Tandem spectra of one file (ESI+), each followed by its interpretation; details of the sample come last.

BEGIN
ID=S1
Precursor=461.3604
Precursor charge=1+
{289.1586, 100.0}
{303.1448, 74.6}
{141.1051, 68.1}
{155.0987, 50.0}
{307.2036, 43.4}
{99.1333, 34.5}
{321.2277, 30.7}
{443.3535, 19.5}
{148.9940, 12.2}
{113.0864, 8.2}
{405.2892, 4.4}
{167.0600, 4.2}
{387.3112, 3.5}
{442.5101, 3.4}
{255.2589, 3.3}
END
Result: The ion is C29H49O4+. This scan alone may not settle the call. Some main peaks are unassigned, so the spectrum may be mixed. Retention 65.7 min.

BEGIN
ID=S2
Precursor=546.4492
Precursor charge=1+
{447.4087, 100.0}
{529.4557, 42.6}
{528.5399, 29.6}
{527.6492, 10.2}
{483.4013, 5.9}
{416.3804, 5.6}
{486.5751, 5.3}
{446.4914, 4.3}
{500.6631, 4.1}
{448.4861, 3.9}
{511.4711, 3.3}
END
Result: Ion formula probably C34H60NO4+. This scan alone may not settle the call. Retention 66.5 min.

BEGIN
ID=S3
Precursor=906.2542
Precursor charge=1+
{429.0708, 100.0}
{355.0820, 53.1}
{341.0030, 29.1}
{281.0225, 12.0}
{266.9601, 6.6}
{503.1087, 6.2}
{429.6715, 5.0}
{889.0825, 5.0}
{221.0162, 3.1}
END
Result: Likely siloxane background ion. This scan alone may not settle the call. (p = 0.93). Retention 65.2 min.

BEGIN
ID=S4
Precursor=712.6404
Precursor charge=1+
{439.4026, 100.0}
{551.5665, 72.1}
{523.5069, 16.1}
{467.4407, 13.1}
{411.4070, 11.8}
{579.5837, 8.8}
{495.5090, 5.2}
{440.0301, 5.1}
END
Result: Ion formula probably C43H86NO6+. Retention 66.4 min.

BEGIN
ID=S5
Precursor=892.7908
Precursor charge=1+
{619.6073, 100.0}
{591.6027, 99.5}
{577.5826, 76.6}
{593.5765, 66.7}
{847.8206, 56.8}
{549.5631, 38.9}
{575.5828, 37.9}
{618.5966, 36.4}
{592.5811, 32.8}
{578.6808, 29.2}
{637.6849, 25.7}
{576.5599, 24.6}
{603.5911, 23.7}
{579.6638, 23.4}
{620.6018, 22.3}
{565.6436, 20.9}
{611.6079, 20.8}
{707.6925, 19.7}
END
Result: Ion formula probably C55H106NO7+. Another ion of the same compound would help confirm this. Retention 65.7 min.

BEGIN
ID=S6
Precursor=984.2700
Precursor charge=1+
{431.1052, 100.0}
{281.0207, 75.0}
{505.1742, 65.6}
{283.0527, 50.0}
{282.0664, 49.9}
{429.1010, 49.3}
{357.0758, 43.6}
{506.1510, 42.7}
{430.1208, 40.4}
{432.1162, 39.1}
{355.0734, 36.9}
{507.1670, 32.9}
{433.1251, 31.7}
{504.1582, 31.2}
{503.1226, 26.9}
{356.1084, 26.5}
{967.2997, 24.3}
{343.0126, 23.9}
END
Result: Likely siloxane background ion. This scan alone may not settle the call. (p = 0.93). Retention 66.4 min.

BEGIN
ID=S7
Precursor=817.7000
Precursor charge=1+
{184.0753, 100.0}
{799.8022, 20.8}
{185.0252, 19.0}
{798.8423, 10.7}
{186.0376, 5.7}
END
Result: Ion formula probably C47H96N2O6P+. The selected precursor is its M+2 isotope peak. (p = 0.53). Retention 65.6 min.

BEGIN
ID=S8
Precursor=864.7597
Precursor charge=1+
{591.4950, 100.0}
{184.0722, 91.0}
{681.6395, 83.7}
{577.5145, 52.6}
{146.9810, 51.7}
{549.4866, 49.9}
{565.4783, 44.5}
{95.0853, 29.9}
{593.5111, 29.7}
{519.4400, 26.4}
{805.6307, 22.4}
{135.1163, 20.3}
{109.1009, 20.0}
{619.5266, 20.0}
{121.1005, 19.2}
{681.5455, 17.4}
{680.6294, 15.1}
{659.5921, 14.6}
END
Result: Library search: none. Formula: undetermined. Low-mass fragments fit 135.1163 C10H15+, 121.1005 C9H13+, 109.1009 C8H13+, 95.0853 C7H11+. Retention 66.0 min.

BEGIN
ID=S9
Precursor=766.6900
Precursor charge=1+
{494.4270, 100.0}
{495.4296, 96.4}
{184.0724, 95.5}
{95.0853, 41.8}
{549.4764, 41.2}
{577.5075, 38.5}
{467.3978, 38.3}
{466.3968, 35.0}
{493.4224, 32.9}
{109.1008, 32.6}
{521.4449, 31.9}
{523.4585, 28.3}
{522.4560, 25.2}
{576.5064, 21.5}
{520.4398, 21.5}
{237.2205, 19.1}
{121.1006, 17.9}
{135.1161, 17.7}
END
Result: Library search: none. Formula: undetermined. Low-mass fragments fit 135.1161 C10H15+, 121.1006 C9H13+, 109.1008 C8H13+, 95.0853 C7H11+. Retention 66.3 min.

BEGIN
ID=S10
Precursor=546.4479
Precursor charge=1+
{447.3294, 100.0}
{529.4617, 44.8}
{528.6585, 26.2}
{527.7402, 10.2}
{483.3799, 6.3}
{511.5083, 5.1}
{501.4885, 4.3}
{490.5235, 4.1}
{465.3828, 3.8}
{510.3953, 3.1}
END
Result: Ion formula probably C34H60NO4+. This scan alone may not settle the call. Some main peaks are unassigned, so the spectrum may be mixed. Retention 65.5 min.

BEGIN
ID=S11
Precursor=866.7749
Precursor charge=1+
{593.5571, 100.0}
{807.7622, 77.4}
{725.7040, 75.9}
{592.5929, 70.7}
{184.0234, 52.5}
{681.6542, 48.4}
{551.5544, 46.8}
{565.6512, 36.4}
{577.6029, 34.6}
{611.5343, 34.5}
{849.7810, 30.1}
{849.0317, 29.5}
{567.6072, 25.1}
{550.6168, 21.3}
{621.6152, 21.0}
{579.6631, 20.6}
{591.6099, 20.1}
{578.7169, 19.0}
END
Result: Ion formula probably C53H104NO7+. Another ion of the same compound would help confirm this. Retention 65.6 min.

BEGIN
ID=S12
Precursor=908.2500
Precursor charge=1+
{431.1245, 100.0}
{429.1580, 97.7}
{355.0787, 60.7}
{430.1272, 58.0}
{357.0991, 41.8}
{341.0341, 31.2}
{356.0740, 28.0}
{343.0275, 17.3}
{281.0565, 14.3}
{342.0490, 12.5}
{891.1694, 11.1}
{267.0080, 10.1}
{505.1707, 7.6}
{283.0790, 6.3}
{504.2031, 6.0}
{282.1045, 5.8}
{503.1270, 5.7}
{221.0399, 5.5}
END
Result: Likely siloxane background ion. This scan alone may not settle the call. (p = 0.93). Retention 65.2 min.

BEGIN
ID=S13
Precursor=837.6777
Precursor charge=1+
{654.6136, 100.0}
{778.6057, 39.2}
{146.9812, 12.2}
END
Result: Probably SM 42:1;O2, C47H95N2O6P, as [M+Na]+. (p = 0.83). Retention 65.9 min.
Fragment ions: 146.9812 C2H5NaO4P+; 778.6057 C44H86NNaO6P+ loss of C3H9N

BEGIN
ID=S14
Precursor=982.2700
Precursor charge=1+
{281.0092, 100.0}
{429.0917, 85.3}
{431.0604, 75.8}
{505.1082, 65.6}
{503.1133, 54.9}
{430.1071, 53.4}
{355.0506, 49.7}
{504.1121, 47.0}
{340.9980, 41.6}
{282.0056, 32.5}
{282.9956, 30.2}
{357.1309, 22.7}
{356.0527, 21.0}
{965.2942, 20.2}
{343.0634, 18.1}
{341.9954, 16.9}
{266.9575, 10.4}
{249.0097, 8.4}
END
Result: Likely siloxane background ion. This scan alone may not settle the call. (p = 0.93). Retention 66.4 min.

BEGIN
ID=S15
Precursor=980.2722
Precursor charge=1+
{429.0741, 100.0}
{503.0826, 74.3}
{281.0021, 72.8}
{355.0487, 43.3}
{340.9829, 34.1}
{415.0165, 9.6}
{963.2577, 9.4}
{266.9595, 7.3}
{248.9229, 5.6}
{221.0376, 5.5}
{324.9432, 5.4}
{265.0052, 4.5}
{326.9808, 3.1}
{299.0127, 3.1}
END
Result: Likely siloxane background ion. This scan alone may not settle the call. (p = 0.93). Retention 66.4 min.

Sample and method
Species: Mus musculus
Mass spectrometer: LTQ Orbitrap Velos
Study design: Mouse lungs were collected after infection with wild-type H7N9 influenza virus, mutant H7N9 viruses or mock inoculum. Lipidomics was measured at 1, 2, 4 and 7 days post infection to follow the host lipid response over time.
Time: 4 days
Method: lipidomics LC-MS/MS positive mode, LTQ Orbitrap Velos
Material: lung
Title: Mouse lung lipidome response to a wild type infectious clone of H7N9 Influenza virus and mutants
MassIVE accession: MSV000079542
